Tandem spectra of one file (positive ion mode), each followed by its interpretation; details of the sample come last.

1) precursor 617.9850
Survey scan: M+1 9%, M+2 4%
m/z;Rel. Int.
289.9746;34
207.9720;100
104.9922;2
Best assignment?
Likely inorganic or metal-containing ion. Estimated probability 0.65. Retention time: 19.5 min.

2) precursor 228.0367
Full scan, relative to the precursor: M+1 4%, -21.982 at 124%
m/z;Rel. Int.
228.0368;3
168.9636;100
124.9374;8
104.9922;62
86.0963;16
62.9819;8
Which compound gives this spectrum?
Neutral losses: C3H9N to 168.9636. Retention time: 20.3 min.

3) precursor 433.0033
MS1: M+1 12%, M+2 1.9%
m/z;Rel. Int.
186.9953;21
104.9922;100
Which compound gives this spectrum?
Reads as salt cluster ion (C10H15O10Na6+). Estimated probability 0.87. Retention time: 20.4 min.

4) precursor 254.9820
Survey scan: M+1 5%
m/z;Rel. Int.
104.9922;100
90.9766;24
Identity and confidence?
Reads as salt cluster ion (C5H7O6Na4+). Estimated probability 0.97. Retention time: 20.5 min.

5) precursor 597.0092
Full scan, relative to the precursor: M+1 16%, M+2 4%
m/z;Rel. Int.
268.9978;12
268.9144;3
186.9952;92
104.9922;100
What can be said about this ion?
Reads as salt cluster ion (C14H21O14Na8+). Estimated probability 0.92. Retention time: 20.8 min.

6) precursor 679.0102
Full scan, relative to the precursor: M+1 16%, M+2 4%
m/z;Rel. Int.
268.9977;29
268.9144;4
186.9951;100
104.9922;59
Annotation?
Reads as salt cluster ion (C16H24O16Na9+). Estimated probability 0.62. Retention time: 20.9 min.

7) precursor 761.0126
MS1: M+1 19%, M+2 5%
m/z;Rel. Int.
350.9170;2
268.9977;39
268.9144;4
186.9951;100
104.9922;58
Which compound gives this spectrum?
Reads as salt cluster ion (C18H27O18Na10+). Estimated probability 0.85. Retention time: 20.9 min.

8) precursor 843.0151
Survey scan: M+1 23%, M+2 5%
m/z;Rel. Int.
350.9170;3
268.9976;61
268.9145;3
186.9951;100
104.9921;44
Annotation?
Reads as salt cluster ion (C20H30O20Na11+). Estimated probability 0.66. Retention time: 20.9 min.

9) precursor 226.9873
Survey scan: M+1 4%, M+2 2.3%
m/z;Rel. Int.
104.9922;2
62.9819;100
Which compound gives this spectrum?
Reads as salt cluster ion (C4H7O5Na4+). Estimated probability 0.97. Retention time: 20.9 min.

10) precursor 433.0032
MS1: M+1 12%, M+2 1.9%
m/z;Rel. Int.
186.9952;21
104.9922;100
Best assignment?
Reads as salt cluster ion (C10H15O10Na6+). Estimated probability 0.87. Retention time: 21.1 min.

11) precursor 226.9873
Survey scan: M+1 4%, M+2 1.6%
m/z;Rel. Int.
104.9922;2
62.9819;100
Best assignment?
Reads as salt cluster ion (C4H7O5Na4+). Estimated probability 0.97. Retention time: 21.1 min.

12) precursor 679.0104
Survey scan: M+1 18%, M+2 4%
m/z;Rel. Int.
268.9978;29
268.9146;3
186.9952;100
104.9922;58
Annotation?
Reads as salt cluster ion (C16H24O16Na9+). Estimated probability 0.62. Retention time: 21.2 min.

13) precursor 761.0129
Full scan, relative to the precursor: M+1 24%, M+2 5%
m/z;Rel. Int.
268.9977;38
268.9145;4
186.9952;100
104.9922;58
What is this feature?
Reads as salt cluster ion (C18H27O18Na10+). Estimated probability 0.85. Retention time: 21.2 min.

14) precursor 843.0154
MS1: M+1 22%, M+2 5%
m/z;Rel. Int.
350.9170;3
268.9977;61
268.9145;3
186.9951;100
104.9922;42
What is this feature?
Reads as salt cluster ion (C20H30O20Na11+). Estimated probability 0.66. Retention time: 21.2 min.

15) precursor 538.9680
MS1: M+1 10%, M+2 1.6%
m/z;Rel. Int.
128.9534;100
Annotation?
Likely inorganic or metal-containing ion. Estimated probability 0.80. Retention time: 21.2 min.

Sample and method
Organism or sample type: Mus musculus
Acquired on: Thermo Exactive Plus Orbitrap
This injection: treatment: cystine starvation plus LPS; method: HILIC, positive mode; material: bone marrow-derived macrophages; genotype: wild type; time: 9 h; chromatography: HILIC; XBridge BEH Amide (150 x 2.1mm, 2.5um)
Study: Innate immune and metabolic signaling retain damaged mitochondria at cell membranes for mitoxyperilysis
